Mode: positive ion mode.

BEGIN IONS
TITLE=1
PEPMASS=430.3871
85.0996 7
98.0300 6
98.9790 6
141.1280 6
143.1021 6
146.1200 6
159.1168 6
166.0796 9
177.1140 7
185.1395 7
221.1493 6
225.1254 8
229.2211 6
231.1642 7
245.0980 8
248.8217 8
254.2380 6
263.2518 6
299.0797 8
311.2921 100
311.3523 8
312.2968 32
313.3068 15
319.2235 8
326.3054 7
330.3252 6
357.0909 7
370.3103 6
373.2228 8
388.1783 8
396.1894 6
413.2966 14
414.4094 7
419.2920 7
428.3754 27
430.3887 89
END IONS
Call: Tentative composition C25H52NO4+. Confidence 0.70. Observed at 6.7 min.
Peak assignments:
430.3887 precursor
326.3054 C20H40NO2+
311.2921 C20H39O2+
159.1168 C12H15+
141.1280 C9H17O+

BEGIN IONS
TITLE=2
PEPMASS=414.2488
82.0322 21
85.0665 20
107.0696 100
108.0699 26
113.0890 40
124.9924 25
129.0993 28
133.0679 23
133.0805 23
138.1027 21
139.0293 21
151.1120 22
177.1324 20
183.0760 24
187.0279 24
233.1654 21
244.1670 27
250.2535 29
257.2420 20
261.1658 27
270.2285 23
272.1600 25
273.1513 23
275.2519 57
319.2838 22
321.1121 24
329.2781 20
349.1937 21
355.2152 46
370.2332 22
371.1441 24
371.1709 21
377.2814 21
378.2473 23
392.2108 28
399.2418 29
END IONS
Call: Fragments with one fitting formula: 151.1120 C10H15O+, 107.0696 C4H11O3+. Observed at 6.0 min.

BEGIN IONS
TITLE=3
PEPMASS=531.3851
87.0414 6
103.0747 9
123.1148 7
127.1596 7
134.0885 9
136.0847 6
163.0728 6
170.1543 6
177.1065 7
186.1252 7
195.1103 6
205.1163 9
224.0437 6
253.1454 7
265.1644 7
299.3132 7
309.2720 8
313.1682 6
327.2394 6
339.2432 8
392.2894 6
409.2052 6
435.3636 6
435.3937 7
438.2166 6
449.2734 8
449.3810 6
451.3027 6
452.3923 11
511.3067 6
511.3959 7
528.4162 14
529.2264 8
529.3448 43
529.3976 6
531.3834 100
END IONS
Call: Tentative composition C27H56NaO8+. Another ion of the same compound would help confirm this. Observed at 7.0 min.

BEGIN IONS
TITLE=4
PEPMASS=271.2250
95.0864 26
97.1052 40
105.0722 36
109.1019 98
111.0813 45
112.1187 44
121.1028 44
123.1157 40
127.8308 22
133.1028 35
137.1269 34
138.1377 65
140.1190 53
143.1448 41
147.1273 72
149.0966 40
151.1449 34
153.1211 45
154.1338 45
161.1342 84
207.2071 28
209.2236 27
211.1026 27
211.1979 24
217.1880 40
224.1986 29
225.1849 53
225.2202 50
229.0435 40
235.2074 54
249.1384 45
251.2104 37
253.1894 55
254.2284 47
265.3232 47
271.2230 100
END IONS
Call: Precursor loses CH2O2 to 225.2202. Observed at 6.0 min.

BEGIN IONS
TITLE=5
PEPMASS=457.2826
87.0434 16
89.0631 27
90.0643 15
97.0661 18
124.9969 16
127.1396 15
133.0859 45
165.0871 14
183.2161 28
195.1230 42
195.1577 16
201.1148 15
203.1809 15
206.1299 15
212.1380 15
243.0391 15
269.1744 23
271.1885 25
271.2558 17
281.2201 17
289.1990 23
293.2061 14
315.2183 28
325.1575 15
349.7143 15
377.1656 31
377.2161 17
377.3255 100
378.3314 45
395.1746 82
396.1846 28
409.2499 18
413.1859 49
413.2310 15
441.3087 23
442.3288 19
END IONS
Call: Precursor loses SO3 to 377.3255. Fragments with one fitting formula: 87.0434 C4H7O2+. Observed at 6.6 min.

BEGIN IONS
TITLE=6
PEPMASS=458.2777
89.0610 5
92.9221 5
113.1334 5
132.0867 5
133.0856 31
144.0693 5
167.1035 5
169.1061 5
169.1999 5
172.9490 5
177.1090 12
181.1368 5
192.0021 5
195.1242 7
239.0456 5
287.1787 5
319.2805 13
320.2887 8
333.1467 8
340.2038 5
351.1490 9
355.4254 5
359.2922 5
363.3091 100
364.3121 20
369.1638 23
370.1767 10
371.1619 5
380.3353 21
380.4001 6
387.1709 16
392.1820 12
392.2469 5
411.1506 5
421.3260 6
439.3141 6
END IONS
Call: Ion C20H44NO8S+, likely [M+NH4]+ of C20H40O8S; structure open. A better scan would help confirm this. Confidence 0.74. Observed at 6.1 min.
Peak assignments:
392.2469 C19H38NO5S+ loss of CH6O3
363.3091 C20H43O5+ loss of HNO3S
133.0856 C6H13O3+
Chance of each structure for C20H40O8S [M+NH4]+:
14% CCCCCCCCCCCCOCCOCCOCCOS(=O)(=O)OC(C)=O (in silico)
86% something else

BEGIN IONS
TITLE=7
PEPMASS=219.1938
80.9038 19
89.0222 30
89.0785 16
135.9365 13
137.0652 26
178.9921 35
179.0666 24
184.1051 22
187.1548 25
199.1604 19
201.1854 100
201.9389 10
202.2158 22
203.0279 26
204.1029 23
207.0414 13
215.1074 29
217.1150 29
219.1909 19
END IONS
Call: Composition C12H27O3+; not identified further. A better scan would help confirm this. Much of the strong signal is not assigned to this ion. Observed at 6.4 min.

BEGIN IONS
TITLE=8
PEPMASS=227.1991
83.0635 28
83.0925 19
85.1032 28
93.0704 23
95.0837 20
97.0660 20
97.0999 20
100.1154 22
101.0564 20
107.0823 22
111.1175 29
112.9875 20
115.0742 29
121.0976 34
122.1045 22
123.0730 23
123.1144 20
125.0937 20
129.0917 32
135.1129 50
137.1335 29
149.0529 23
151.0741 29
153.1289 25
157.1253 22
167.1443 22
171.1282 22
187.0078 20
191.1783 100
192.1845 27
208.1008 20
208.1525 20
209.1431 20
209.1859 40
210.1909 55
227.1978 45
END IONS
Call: Composition C14H27O2+; not identified further. Much of the strong signal is not assigned to this ion. Observed at 6.7 min.

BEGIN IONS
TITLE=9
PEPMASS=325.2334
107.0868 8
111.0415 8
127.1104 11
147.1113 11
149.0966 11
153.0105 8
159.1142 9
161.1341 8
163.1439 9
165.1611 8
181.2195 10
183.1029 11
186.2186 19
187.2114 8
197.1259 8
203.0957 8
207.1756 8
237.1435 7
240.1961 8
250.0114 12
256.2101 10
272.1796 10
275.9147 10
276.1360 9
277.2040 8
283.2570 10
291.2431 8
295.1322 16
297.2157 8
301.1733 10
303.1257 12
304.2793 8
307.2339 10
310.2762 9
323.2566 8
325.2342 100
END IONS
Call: Composition C17H34NaO4+; not identified further. Another ion of the same compound would help confirm this. Observed at 6.7 min.

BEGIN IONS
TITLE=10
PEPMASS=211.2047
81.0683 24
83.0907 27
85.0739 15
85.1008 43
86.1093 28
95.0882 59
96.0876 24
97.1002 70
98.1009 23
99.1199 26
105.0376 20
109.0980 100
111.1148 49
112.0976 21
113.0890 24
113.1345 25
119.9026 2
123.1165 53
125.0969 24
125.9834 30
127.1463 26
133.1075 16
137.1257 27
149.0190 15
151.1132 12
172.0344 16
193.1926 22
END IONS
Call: Ion C14H27O+, likely [M+H]+ of C14H26O; structure open. Much of the strong signal is not assigned to this ion. Observed at 7.1 min.

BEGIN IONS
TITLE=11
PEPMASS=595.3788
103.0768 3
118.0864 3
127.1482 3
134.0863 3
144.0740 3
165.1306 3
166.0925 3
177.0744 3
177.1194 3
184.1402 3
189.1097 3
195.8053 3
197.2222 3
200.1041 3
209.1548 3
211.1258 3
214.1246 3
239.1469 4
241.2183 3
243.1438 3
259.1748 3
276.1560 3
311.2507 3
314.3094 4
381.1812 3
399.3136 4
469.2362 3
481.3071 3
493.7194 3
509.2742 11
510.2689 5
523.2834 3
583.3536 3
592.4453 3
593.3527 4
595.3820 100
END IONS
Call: Tentative composition C31H56NaO9+. Another ion of the same compound would help confirm this. Observed at 6.6 min.

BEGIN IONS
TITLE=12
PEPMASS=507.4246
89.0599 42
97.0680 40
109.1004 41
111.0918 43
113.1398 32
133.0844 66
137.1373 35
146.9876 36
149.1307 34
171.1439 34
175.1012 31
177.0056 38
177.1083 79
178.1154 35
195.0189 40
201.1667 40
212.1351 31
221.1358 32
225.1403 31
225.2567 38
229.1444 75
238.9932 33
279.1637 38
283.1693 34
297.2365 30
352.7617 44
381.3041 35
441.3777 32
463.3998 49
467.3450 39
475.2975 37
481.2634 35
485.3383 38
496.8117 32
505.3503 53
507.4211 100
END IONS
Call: Tentative composition C28H59O7+. Much of the strong signal is not assigned to this ion. Observed at 8.1 min.

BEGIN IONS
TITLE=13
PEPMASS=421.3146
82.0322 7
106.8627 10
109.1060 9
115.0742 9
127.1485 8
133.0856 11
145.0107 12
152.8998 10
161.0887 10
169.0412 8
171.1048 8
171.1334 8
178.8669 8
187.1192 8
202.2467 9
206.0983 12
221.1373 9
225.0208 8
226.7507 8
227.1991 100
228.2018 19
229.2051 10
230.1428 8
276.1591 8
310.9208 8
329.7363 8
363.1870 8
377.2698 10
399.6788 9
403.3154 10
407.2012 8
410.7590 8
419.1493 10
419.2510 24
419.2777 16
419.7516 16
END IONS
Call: Tentative composition C22H45O7+. Confidence 0.54. Observed at 6.5 min.
Peak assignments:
227.1991 C14H27O2+
221.1373 C10H21O5+
133.0856 C6H13O3+
127.1485 C9H19+
115.0742 C6H11O2+
Chance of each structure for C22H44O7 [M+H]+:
15% CCCCCCCCCCCC(=O)OCCOCCOCCOCCOCCO
85% something else

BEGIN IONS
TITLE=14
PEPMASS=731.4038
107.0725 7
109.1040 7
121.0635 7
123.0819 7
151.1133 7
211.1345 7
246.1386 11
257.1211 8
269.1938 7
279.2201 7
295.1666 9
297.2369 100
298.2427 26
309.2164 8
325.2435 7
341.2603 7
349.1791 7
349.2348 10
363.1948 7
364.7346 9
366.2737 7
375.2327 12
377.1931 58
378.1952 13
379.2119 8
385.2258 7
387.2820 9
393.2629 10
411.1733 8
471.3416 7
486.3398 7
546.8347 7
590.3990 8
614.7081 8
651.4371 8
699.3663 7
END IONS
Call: Tentative composition C32H68NaO12S2+. Another ion of the same compound would help confirm this. Observed at 6.0 min.

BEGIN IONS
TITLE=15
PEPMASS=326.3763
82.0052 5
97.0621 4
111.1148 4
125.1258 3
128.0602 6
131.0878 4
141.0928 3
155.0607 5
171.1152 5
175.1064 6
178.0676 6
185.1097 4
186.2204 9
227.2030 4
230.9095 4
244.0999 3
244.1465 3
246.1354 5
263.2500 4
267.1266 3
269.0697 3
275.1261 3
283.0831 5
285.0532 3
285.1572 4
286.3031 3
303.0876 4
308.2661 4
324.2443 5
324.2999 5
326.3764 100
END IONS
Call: Tentative composition C22H48N+. Observed at 6.7 min.

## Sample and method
Sample origin: Homo sapiens
Instrument: maXis
Sample: material: skin swab, palm; method: C18 reverse phase, ESI positive, maXis Impact HD; extract: ethanol-water (1:1); clinical group: healthy
Study: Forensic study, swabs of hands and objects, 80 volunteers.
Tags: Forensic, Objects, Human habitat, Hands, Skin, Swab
